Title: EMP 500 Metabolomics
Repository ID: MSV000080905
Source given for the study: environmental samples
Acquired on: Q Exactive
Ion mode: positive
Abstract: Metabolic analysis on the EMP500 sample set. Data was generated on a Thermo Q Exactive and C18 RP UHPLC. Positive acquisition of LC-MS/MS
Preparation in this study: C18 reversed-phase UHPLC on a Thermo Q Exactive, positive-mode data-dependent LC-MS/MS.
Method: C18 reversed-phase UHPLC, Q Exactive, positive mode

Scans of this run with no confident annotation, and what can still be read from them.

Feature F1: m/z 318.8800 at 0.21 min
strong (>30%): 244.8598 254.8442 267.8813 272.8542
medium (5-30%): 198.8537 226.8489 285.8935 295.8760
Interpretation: Likely inorganic or metal-containing ion.

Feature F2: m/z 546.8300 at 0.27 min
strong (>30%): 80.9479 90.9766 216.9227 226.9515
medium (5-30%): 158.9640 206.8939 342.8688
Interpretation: Likely inorganic or metal-containing ion.

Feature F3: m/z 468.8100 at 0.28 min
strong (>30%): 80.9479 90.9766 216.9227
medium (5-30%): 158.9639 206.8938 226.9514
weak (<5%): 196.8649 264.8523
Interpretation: Likely inorganic or metal-containing ion.

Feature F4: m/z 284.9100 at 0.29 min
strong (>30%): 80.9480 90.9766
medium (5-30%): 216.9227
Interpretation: Likely inorganic or metal-containing ion.

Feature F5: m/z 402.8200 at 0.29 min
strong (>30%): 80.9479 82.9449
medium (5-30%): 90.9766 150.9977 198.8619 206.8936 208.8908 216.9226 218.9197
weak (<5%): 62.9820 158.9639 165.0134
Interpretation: Likely inorganic or metal-containing ion.

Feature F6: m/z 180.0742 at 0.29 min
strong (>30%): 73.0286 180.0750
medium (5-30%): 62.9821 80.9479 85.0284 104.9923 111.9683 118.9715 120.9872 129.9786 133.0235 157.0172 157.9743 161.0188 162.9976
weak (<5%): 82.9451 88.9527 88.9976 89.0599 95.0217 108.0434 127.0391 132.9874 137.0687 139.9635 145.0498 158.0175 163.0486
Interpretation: Losses from the precursor: NH3 to 163.0486. By mass alone: 89.0599 C4H9O2+, 85.0284 C4H5O2+, 73.0286 C3H5O2+. No formula scored well. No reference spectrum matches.

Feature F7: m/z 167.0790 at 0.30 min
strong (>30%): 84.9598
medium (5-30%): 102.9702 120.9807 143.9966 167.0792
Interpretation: Likely inorganic or metal-containing ion.

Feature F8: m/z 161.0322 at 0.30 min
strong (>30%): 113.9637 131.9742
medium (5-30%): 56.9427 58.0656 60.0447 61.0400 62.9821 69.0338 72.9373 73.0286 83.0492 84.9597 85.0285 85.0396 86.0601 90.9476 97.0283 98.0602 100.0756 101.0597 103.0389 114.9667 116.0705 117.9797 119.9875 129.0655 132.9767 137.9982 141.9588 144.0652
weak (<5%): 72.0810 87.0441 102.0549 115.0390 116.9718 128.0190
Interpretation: Composition C6H6N2NaO2+; not identified further. Another ion of the same compound would help confirm this. Some main peaks are unassigned, so the spectrum may be mixed.

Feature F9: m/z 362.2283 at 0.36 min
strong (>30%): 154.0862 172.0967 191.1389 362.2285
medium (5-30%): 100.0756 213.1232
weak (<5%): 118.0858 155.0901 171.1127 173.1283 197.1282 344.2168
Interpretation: Candidate ion formulas, none certain: C16H32N3O6+ (91% of fragment height). The first would be C16H31N3O6 as [M+H]+. Under C16H32N3O6+: assigned ions: 344.2168 C16H30N3O5+, 213.1232 C10H17N2O3+, 197.1282 C10H17N2O2+, 191.1389 C8H19N2O3+, 173.1283 C8H17N2O2+, 172.0967 C8H14NO3+, 171.1127 C8H15N2O2+, 154.0862 C8H12NO2+, 118.0858 C5H12NO2+, 100.0756 C5H10NO+. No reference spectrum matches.

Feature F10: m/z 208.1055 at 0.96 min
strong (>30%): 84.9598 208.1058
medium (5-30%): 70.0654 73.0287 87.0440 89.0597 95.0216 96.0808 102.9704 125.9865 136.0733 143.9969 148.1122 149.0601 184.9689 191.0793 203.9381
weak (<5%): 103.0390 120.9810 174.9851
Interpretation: Losses from the precursor: NH3 to 191.0793. By mass alone: 96.0808 C6H10N+, 89.0597 C4H9O2+, 87.0440 C4H7O2+, 73.0287 C3H5O2+, 70.0654 C4H8N+. Often a marker: 70.0654 (proline immonium); isomers are possible. No formula scored well. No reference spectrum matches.

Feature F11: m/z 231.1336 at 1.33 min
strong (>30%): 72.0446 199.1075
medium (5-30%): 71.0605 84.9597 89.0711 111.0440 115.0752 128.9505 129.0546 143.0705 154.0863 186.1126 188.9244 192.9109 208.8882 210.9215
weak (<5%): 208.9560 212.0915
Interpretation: Ion C10H19N2O4+, likely [M+H]+ of C10H18N2O4; structure open.
Assigned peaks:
  71.0605 C3H7N2+
  72.0446 C3H6NO+
  89.0711 C3H9N2O+
  111.0440 C6H7O2+
  115.0752 C6H11O2+
  129.0546 C6H9O3+
  143.0705 C7H11O3+
  154.0863 C8H12NO2+
  186.1126 C9H16NO3+
  199.1075 C9H15N2O3+

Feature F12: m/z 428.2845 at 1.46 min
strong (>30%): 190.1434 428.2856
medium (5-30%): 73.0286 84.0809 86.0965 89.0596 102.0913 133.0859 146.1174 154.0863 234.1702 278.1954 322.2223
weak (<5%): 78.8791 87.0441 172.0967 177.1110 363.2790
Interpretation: Candidate ion formulas, none certain: C19H42NO9+ (94% of fragment height). Under C19H42NO9+: peaks explained: 322.2223 C15H32NO6+, 278.1954 C13H28NO5+, 234.1702 C11H24NO4+, 190.1434 C9H20NO3+, 177.1110 C8H17O4+, 172.0967 C8H14NO3+, 154.0863 C8H12NO2+, 89.0596 C4H9O2+, 87.0441 C4H7O2+, 73.0286 C3H5O2+. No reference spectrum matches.

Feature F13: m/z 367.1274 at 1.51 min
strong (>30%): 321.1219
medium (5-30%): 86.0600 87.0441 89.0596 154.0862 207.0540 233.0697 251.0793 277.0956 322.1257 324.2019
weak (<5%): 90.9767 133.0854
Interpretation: Losses from the precursor: CH2O2 to 321.1219. Candidate ion formulas, none certain: C20H19N2O5+ (81% of fragment height). The first would be C20H18N2O5 as [M+H]+. Under C20H19N2O5+: peaks explained: 321.1219 C19H17N2O3+, 277.0956 C17H13N2O2+, 233.0697 C15H9N2O+, 207.0540 C13H7N2O+, 154.0862 C8H12NO2+, 87.0441 C4H7O2+, 86.0600 C4H8NO+. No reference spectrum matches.

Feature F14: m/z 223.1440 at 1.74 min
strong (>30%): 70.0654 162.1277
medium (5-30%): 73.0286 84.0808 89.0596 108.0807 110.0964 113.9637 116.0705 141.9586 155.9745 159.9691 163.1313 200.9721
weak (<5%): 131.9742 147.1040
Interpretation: Best ion formula, uncertain: C12H19N2O2+.
Assigned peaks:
  70.0654 C4H8N+
  73.0286 C3H5O2+
  84.0808 C5H10N+
  108.0807 C7H10N+
  110.0964 C7H12N+
  116.0705 C5H10NO2+
  162.1277 C11H16N+

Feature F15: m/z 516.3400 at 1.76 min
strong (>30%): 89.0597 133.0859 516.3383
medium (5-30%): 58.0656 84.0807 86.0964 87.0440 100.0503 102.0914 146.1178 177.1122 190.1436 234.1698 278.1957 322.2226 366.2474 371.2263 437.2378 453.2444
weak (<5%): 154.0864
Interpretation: By mass alone: 89.0597 C4H9O2+, 87.0440 C4H7O2+, 86.0964 C5H12N+, 84.0807 C5H10N+, 58.0656 C3H8N+. Often a marker: 89.0597 (polyethylene glycol unit); isomers are possible. No formula scored well. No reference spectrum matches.

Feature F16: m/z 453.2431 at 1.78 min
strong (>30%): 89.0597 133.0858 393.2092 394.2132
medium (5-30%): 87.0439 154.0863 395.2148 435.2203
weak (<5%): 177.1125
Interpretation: By mass alone: 89.0597 C4H9O2+, 87.0439 C4H7O2+. Often a marker: 89.0597 (polyethylene glycol unit); isomers are possible. No formula scored well. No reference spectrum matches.
